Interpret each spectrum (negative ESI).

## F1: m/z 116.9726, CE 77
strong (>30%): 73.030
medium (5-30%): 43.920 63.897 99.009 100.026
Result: Formula: undetermined. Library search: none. The spectrum may be mixed. Observed at 8.4 min.

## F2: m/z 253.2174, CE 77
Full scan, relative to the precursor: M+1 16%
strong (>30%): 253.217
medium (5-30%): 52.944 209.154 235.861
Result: The ion is C16H29O2-. Observed at 8.3 min.

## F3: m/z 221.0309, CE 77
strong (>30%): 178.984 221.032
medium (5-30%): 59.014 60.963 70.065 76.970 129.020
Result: Likely inorganic or metal-containing ion. (p = 0.80). Observed at 8.3 min.

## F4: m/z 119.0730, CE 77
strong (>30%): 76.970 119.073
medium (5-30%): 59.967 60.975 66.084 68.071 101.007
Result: Likely inorganic or metal-containing ion. (p = 0.80) The spectrum may be mixed. Observed at 8.3 min.

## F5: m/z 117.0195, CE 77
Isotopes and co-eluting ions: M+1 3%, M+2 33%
strong (>30%): 73.030 [C3H5O2- (loss of CO2)]
medium (5-30%): 59.014 [C2H3O2- acetate or sugar cross-ring ion] 99.009 [C4H3O3- (loss of H2O)] 99.926 117.020 [C4H5O4- (precursor)]
Result: [M-H]- of C4H6O4, probably Succinic acid, O=C(O)CCC(=O)O. (p = 0.78). Observed at 8.4 min.
Chance of each structure for C4H6O4 [M-H]-: Succinic acid, O=C(O)CCC(=O)O, p=78%; other, p=22%

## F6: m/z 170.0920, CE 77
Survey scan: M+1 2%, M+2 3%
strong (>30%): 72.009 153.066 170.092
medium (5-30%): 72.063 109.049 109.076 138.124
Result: Neutral losses: NH3 to 153.066. Formula: undetermined. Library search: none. Observed at 8.3 min.

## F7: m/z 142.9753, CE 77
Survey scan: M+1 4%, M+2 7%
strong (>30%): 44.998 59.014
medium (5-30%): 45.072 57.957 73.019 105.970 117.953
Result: Reads as salt cluster ion (C3H4O4K-). (p = 0.97). Observed at 8.3 min.

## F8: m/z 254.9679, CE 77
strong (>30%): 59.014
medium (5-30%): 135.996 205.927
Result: Reads as salt cluster ion (C6H9O6K2-). This scan alone may not settle the call. (p = 0.95) The spectrum may be mixed. Observed at 8.3 min.

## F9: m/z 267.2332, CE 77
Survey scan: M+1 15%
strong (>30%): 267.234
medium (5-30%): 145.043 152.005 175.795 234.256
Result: Ion formula probably C17H31O2-. Observed at 8.4 min.

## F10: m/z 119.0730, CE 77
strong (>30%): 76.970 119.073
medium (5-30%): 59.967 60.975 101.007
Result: Likely inorganic or metal-containing ion. (p = 0.80) The spectrum may be mixed. Observed at 8.4 min.

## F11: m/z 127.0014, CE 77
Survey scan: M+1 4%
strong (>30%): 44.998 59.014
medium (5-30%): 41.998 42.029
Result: Reads as salt cluster ion (C3H4O4Na-). (p = 0.96). Observed at 8.4 min.

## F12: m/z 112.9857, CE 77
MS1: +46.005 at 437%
strong (>30%): 68.996 [CF3- (loss of CO2)]
medium (5-30%): 41.999 67.996 101.138
Result: Tentatively Trifluoroacetic acid, O=C(O)C(F)(F)F (C2HF3O2, [M-H]-). Likely class: Carboxylic acids and derivatives. (p = 0.51). Observed at 8.4 min.
Chance of each structure for C2HF3O2 [M-H]-: Trifluoroacetic acid, O=C(O)C(F)(F)F, p=51%; 2,2-difluoro-2-hydroxyacetyl fluoride, O=C(F)C(O)(F)F, p=11%; 3,3,4-trifluorodioxetane, FC1OOC1(F)F, p=5%; other, p=33%

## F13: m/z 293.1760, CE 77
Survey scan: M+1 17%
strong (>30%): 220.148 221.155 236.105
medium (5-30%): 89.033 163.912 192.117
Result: Candidate ion formulas, none certain: C17H25O4-, score 0.90. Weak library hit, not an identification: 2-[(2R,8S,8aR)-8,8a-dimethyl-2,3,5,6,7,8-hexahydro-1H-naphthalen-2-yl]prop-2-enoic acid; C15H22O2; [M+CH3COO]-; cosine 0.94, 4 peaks. Observed at 8.4 min.

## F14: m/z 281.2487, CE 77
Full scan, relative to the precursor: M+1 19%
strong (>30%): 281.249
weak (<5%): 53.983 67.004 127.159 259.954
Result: The ion is C18H33O2-. Observed at 8.3 min.

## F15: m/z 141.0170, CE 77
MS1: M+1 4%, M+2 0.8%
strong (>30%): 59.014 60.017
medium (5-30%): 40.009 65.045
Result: Ion formula probably C4H6NaO4-. Another ion of the same compound would help confirm this. Much of the strong signal is not assigned to this ion. Observed at 8.4 min.

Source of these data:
Organism or sample type: Escherichia coli
Acquired on: Thermo Orbitrap Exploris 240
Dose: 4x MIC
Material: bacterial cell pellet
Time: 2 h
Strain: clinical isolate
Dataset: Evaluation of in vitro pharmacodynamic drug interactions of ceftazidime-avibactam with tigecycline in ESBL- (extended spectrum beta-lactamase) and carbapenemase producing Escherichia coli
